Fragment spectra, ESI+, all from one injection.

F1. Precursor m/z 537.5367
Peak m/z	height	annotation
281.296	0.26	C18H37N2+
282.279	1.00	C18H36NO+
282.304	0.06
283.286	0.05
299.307	0.22
Call: [M+H]+ of C34H68N2O2; probably N-[2-(hexadecanoylamino)ethyl]hexadecanamide, CCCCCCCCCCCCCCCC(=O)NCCNC(=O)CCCCCCCCCCCCCCC or a near isomer. Likely class: Fatty Acyls. (p = 0.72). Eluted at 681 s.
Possible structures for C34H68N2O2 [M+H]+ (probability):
N-[2-(hexadecanoylamino)ethyl]hexadecanamide, CCCCCCCCCCCCCCCC(=O)NCCNC(=O)CCCCCCCCCCCCCCC: 72%
2-hexyl-N-[2-(2-hexyldecanoylamino)ethyl]decanamide, CCCCCCCCC(CCCCCC)C(=O)NCCNC(=O)C(CCCCCC)CCCCCCCC: 4%
other: 24%

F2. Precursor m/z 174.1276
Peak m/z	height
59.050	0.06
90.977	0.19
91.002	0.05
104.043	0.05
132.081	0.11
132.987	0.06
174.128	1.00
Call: Ion formula probably C12H16N+. Eluted at 688 s.

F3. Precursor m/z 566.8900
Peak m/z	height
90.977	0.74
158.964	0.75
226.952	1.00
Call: Likely inorganic or metal-containing ion. (p = 0.80). Eluted at 678 s.

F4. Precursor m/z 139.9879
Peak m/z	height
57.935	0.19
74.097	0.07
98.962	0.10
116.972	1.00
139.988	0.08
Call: Likely inorganic or metal-containing ion. (p = 0.80). Eluted at 683 s.

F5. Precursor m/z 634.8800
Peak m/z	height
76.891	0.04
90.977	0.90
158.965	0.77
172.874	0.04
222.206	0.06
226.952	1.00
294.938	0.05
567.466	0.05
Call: Likely inorganic or metal-containing ion. (p = 0.80). Eluted at 677 s.

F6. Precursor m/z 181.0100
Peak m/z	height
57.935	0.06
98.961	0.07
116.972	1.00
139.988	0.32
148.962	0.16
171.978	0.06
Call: Likely inorganic or metal-containing ion. (p = 0.80). Eluted at 691 s.

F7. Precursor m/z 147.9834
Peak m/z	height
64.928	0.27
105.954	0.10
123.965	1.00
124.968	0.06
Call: Likely inorganic or metal-containing ion. (p = 0.80). Eluted at 687 s.

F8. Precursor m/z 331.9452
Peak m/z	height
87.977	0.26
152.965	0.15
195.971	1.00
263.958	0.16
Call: Likely inorganic or metal-containing ion. (p = 0.80). Eluted at 669 s.

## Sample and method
Organism or sample type: Rattus norvegicus
Mass spectrometer: Q Exactive
Preparation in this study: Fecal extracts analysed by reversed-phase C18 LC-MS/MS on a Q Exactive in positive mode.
Sample: setting: normal light-dark cycle; material: feces; treatment: control diet
Project: ONR Primary - Rat - fecal
Keywords: ONR, Stool, metabolomics, sleep, GNPS
